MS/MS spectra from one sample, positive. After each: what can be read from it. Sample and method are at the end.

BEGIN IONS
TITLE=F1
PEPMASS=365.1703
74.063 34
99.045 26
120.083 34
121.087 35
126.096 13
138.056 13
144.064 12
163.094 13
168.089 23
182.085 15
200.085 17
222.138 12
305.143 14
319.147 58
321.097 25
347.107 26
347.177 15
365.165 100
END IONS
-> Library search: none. Formula: undetermined. Fragments with one fitting formula: 138.056 C7H8NO2+, 99.045 C5H7O2+. RT = 681 s

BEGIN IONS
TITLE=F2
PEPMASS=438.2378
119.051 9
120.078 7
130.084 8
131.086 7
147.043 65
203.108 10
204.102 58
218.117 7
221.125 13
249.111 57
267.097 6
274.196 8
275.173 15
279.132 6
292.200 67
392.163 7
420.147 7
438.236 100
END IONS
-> Likely Dicoumaroyl Spermidine, O=C(C=Cc1ccc(O)cc1)NCCCCNCCCNC(=O)C=Cc1ccc(O)cc1 or a close isomer (C25H31N3O4, [M+H]+). Confidence 0.81. RT = 681 s.
Peak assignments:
m/z 438.236 C25H32N3O4+ (precursor)
m/z 292.200 C16H26N3O2+
m/z 279.132 C14H19N2O4+
m/z 249.111 C14H17O4+
m/z 218.117 C13H16NO2+
m/z 204.102 C12H14NO2+
m/z 203.108 C13H15O2+
m/z 131.086 C10H11+
m/z 120.078 C3H10N3O2+
Chance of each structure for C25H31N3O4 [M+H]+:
Dicoumaroyl Spermidine, O=C(C=Cc1ccc(O)cc1)NCCCCNCCCNC(=O)C=Cc1ccc(O)cc1 (0.50)
O=C1CC(c2ccc(O)cc2)NCCCN(C(=O)C=Cc2ccc(O)cc2)CCCCN1 (0.19)
none of these (0.31)

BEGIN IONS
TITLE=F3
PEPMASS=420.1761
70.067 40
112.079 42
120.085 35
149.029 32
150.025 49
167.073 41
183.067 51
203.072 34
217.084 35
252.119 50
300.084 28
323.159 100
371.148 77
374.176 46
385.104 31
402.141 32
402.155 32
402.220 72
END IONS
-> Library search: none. Formula: undetermined. RT = 679 s

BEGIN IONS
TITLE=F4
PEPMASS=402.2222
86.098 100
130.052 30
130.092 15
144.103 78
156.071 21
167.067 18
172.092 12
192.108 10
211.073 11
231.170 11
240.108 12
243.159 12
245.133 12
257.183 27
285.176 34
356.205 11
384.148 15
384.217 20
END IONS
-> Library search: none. Formula: undetermined. RT = 676 s

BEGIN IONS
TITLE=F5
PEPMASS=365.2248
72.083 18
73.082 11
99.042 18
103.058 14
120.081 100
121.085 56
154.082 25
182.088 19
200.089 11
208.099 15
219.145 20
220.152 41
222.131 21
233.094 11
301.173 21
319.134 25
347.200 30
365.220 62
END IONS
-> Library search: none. Formula: undetermined. Fragments with one fitting formula: 121.085 C5H13O3+, 120.081 C8H10N+. RT = 679 s

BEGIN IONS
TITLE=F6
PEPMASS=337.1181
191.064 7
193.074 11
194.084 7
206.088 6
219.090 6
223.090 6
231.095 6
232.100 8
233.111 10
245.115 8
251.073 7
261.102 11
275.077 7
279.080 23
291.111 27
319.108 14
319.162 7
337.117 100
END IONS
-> Tentative composition C19H17N2O4+. RT = 679 s

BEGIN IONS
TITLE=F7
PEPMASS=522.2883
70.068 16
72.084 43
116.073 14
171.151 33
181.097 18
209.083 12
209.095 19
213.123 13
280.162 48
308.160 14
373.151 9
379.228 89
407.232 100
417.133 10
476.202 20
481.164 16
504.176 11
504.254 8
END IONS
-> Tentative composition C25H40N5O7+. Confidence 0.76. RT = 678 s.
Peak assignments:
m/z 379.228 C23H29N3O2+•
m/z 308.160 C15H22N3O4+
m/z 280.162 C9H22N5O5+
m/z 213.123 C10H17N2O3+
m/z 209.095 C13H11N3+•
m/z 209.083 C12H9N4+
m/z 181.097 C9H13N2O2+
m/z 171.151 C9H19N2O+
Chance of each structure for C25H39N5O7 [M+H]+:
CC(C)C(NC(=O)C1CCCN1C(=O)C1CCC(=O)N1)C(=O)NC(C(=O)N1CCCC1C(=O)O)C(C)C (in silico) (0.16)
none of these (0.84)

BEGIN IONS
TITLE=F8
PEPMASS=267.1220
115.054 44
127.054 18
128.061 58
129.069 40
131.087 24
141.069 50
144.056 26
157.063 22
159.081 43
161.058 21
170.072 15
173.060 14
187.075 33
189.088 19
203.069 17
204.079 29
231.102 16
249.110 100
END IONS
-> C14H19O5+; most likely C14H18O5 as [M+H]+. No structure assigned. Confidence 0.92. RT = 678 s.
Peak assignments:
m/z 231.102 C14H15O3+ (2 H2O lost)
m/z 204.079 C12H12O3+•
m/z 203.069 C12H11O3+ (C2H8O2 lost)
m/z 187.075 C12H11O2+ (C2H8O3 lost)
m/z 173.060 C11H9O2+ (C3H10O3 lost)
m/z 170.072 C12H10O+•
m/z 159.081 C11H11O+
m/z 141.069 C11H9+
m/z 129.069 C10H9+
m/z 127.054 C10H7+
m/z 115.054 C9H7+

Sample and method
Source given for the study: vinegar
Mass spectrometer: Agilent 5977B,  TripleTOF5600
Sample metadata: material: commercial vinegar
Title: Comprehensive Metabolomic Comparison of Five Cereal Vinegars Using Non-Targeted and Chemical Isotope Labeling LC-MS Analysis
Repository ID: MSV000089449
